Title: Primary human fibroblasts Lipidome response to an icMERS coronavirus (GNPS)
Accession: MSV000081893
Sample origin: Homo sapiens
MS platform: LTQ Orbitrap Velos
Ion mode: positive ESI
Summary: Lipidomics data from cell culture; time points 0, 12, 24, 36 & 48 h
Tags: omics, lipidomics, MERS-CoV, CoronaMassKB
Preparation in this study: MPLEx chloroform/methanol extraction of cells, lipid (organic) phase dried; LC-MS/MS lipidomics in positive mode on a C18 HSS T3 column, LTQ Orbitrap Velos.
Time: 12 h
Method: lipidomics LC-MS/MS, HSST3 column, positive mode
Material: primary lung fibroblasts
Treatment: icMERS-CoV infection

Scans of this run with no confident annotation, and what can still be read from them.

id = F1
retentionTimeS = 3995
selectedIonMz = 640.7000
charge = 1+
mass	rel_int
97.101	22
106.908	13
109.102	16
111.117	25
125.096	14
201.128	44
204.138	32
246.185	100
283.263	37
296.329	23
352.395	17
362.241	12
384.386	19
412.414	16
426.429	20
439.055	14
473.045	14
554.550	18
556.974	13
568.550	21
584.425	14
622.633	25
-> Fragments with one fitting formula: 111.117 C8H15+, 109.102 C8H13+, 97.101 C7H13+.

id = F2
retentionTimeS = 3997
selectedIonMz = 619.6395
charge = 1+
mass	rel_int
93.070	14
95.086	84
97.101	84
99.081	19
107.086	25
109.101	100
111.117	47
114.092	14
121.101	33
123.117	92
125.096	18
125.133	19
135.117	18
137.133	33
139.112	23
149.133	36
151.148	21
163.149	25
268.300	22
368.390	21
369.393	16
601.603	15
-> Likely formula C42H82O2 ([M+H]+, ion C42H83O2+). Confidence 0.84.
Peaks: 93.070 C7H9+ | 95.086 C7H11+ | 97.101 C7H13+ | 99.081 C6H11O+ | 107.086 C8H11+ | 109.101 C8H13+ | 111.117 C8H15+ | 121.101 C9H13+ | 123.117 C9H15+ | 125.096 C8H13O+ | 125.133 C9H17+ | 135.117 C10H15+ | 137.133 C10H17+ | 139.112 C9H15O+ | 149.133 C11H17+ | 151.148 C11H19+ | 163.149 C12H19+

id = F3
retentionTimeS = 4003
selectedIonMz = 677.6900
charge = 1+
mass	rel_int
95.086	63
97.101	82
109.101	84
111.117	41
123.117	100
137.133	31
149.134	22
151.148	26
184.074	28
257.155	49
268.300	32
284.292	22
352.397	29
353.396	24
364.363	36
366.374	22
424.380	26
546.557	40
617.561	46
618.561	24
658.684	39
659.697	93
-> Ion formula probably C44H89N2O2+. This scan alone may not settle the call. Confidence 0.70.
Peaks: 95.086 C7H11+ | 97.101 C7H13+ | 109.101 C8H13+ | 111.117 C8H15+ | 123.117 C9H15+ | 137.133 C10H17+ | 149.134 C11H17+ | 151.148 C11H19+ | 268.300 C18H38N+ | 352.397 C24H50N+ | 366.374 C24H48NO+ | 546.557 C37H72NO+
Chance of each structure: 9% CCCCCCCCC=CCCCCCCCCOCCC(N)(CCCN)CCOCCCCCCCCC=CCCCCCCCC as [M+H]+ | 3% CCCCCC=CCC=CCCCCCCCCCC(CCCCCCCCC(=O)OCC(CCC(C)C)C(C)C)CCCN(C)C as [M+NH4]+ | 3% CCCCCC=CCC=CCCCCCCCCC(CCCCCCCCCCCCCCCCCC)OC(=O)CCCCN(C)C as [M+NH4]+ | 3% CCCCCCCCC=CCCCCCCCCC(CCCCCCCCC=CCCCCCCCCC)OC(=O)CCCN(C)C as [M+NH4]+ | 82% other

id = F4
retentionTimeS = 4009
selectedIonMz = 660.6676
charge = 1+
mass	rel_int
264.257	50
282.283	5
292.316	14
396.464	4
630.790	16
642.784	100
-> Reads as inorganic or metal-containing ion. Confidence 0.80.

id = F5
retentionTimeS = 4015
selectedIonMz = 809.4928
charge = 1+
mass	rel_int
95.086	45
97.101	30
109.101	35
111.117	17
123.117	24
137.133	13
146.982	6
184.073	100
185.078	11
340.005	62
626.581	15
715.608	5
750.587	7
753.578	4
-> Fragments with one fitting formula: 137.133 C10H17+, 111.117 C8H15+, 97.101 C7H13+, 95.086 C7H11+.

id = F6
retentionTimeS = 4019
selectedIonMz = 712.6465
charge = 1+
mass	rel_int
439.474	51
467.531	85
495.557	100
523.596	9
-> Ion formula C43H86NO6+; adduct and structure open. This scan alone may not settle the call.

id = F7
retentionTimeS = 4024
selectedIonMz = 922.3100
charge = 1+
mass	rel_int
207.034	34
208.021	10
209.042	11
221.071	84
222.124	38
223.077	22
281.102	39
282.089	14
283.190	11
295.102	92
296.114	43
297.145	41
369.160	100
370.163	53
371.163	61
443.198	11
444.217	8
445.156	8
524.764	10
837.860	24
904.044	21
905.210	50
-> Reads as siloxane background ion. This scan alone may not settle the call. Confidence 0.93.

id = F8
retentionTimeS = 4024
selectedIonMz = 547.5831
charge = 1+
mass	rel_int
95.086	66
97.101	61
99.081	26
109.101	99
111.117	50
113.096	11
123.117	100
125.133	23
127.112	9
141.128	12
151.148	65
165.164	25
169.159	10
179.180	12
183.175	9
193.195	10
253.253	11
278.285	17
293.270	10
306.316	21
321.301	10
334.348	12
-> Formula candidates: C38H75O+ 0.33. Fragments with one fitting formula: 125.133 C9H17+, 111.117 C8H15+, 109.101 C8H13+, 97.101 C7H13+, 95.086 C7H11+.

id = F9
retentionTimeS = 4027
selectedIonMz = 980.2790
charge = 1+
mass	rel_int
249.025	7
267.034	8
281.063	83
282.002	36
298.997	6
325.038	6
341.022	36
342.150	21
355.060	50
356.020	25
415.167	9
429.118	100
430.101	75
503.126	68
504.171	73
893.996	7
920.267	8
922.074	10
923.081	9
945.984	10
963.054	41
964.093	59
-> Reads as siloxane background ion. This scan alone may not settle the call. Confidence 0.93.

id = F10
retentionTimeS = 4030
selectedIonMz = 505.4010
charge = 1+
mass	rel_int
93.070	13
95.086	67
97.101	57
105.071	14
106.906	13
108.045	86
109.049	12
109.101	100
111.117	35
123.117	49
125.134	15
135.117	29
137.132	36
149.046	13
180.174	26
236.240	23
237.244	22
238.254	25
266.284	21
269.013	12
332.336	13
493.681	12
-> Formula candidates: C30H53N2O4+ 0.45. Fragments with one fitting formula: 125.134 C9H17+, 123.117 C9H15+, 111.117 C8H15+, 109.101 C8H13+, 105.071 C8H9+, 97.101 C7H13+, 95.086 C7H11+, 93.070 C7H9+.

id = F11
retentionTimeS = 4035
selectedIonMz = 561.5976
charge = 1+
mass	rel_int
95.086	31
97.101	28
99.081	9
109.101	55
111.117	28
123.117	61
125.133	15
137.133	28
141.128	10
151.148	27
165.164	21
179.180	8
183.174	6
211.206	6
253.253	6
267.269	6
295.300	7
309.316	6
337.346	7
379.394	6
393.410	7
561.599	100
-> Ion formula probably C39H77O+. Confidence 0.57.
Peaks: 95.086 C7H11+ | 97.101 C7H13+ | 99.081 C6H11O+ | 109.101 C8H13+ | 111.117 C8H15+ | 123.117 C9H15+ | 125.133 C9H17+ | 137.133 C10H17+ | 141.128 C9H17O+ | 151.148 C11H19+ | 165.164 C12H21+ | 179.180 C13H23+ | 183.174 C12H23O+ | 211.206 C14H27O+ | 253.253 C17H33O+ | 267.269 C18H35O+ | 295.300 C20H39O+ | 309.316 C21H41O+ | 337.346 C23H45O+ | 379.394 C26H51O+ | 393.410 C27H53O+ | 561.599 precursor
Chance of each structure for C39H76O [M+H]+: 35% nonatriacont-30-en-2-one, CCCCCCCCC=CCCCCCCCCCCCCCCCCCCCCCCCCCCCC(C)=O | 65% other

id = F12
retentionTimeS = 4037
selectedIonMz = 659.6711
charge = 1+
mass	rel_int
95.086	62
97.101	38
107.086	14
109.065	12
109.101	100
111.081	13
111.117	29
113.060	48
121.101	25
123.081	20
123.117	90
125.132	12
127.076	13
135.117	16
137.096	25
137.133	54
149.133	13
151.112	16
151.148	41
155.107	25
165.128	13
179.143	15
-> Formula candidates: C45H87O2+ 0.70. If C45H87O2+: fragments: 179.143 C12H19O+, 165.128 C11H17O+, 155.107 C9H15O2+, 151.148 C11H19+, 151.112 C10H15O+, 149.133 C11H17+, 137.133 C10H17+, 137.096 C9H13O+, 135.117 C10H15+, 127.076 C7H11O2+, 125.132 C9H17+, 123.117 C9H15+, 123.081 C8H11O+, 121.101 C9H13+, 113.060 C6H9O2+, 111.117 C8H15+, 111.081 C7H11O+, 109.101 C8H13+, 109.065 C7H9O+, 107.086 C8H11+, 97.101 C7H13+, 95.086 C7H11+.

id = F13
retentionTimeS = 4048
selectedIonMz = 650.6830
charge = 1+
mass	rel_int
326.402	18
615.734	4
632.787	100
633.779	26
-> Ion formula probably C43H88NO2+. This scan alone may not settle the call.

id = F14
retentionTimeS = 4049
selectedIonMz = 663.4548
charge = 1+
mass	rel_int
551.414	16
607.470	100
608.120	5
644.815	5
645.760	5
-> Ion formula C42H64O4P+; adduct and structure open. This scan alone may not settle the call.

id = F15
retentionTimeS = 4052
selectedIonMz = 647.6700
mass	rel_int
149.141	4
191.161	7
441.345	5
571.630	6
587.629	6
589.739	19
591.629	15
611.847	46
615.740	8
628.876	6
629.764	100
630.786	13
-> Ion formula probably C44H87O2+. This scan alone may not settle the call.
